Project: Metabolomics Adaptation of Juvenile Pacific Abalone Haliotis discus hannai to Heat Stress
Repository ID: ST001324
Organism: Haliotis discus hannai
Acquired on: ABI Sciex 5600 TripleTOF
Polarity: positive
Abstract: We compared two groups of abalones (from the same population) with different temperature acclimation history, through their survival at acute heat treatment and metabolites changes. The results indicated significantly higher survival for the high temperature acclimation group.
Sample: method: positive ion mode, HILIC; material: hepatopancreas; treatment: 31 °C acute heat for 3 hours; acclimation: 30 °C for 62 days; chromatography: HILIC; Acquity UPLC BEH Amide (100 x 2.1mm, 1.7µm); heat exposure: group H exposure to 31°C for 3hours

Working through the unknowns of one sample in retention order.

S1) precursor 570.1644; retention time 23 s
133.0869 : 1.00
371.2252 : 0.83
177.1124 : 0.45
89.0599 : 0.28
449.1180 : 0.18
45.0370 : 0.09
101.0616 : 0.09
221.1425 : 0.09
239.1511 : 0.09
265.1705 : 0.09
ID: Low-mass fragments fit 101.0616 C5H9O2+, 89.0599 C4H9O2+. The spectrum may be mixed.

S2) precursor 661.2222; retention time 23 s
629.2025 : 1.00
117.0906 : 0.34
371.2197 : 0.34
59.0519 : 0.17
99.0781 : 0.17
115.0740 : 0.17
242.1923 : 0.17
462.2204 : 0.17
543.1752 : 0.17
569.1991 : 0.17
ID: Losses from the precursor: CH4O to 629.2025.

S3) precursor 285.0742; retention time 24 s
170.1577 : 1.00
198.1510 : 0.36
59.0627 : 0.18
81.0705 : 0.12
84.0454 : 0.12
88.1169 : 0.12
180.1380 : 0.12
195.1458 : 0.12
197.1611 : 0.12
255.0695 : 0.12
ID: Low-mass fragments fit 84.0454 C4H6NO+, 81.0705 C6H9+. The spectrum may be mixed.

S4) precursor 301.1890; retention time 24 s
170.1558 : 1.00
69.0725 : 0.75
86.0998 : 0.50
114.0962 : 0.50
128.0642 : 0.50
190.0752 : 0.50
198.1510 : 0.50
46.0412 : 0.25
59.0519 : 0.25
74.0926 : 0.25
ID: Unknown.

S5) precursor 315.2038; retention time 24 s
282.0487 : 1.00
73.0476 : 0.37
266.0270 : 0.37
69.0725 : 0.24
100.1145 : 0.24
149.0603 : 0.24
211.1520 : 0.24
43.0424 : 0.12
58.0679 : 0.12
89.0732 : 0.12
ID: Low-mass fragments fit 89.0732 C3H9N2O+.

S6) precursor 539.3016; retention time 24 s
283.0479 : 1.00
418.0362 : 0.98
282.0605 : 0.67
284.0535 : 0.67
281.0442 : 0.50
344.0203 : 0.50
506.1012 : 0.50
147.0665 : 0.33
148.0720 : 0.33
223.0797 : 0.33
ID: No annotation. The spectrum may be mixed.

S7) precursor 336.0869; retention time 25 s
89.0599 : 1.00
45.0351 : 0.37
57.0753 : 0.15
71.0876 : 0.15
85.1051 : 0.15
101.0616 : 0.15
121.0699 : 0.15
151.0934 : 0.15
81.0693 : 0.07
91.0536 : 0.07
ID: Low-mass fragments fit 101.0616 C5H9O2+, 89.0599 C4H9O2+, 71.0876 C5H11+, 45.0351 C2H5O+.

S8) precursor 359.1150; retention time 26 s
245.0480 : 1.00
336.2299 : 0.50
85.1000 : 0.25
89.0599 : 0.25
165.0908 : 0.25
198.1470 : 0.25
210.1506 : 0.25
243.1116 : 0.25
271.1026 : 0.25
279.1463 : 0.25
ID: Low-mass fragments fit 89.0599 C4H9O2+.

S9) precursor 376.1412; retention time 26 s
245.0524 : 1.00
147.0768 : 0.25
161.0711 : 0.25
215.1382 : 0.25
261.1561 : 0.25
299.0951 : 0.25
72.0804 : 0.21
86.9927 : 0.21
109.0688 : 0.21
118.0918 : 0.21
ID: Low-mass fragments fit 147.0768 C5H11N2O3+, 72.0804 C4H10N+.

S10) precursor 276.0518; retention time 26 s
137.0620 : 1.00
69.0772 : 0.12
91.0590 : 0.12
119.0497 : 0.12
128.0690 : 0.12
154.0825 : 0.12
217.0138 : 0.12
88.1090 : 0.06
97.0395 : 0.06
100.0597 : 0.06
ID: No confident match or formula.

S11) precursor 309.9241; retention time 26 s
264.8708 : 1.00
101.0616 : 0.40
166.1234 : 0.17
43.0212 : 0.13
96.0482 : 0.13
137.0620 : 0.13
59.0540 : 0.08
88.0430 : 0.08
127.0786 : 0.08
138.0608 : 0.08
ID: Losses from the precursor: C2H7N to 264.8708. Low-mass fragments fit 101.0616 C5H9O2+.

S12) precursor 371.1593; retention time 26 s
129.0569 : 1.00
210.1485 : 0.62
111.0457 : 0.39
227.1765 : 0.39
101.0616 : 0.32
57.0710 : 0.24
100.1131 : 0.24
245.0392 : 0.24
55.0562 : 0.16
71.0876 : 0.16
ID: Low-mass fragments fit 101.0616 C5H9O2+, 100.1131 C6H14N+, 71.0876 C5H11+, 57.0710 C4H9+, 55.0562 C4H7+.

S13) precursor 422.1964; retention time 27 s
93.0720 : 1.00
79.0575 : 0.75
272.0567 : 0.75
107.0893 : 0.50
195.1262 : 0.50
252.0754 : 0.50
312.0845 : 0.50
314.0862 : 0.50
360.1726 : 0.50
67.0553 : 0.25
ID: Low-mass fragments fit 93.0720 C7H9+, 67.0553 C5H7+.

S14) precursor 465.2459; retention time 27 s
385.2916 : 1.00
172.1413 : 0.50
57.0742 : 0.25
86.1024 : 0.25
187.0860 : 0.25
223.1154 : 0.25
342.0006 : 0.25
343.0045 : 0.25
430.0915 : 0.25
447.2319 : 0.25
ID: Losses from the precursor: SO3 to 385.2916.

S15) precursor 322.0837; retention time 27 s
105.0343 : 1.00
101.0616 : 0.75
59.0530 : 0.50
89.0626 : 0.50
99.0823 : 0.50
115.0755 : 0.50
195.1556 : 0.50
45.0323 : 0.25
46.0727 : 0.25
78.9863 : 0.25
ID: Low-mass fragments fit 101.0616 C5H9O2+, 99.0823 C6H11O+, 45.0323 C2H5O+.
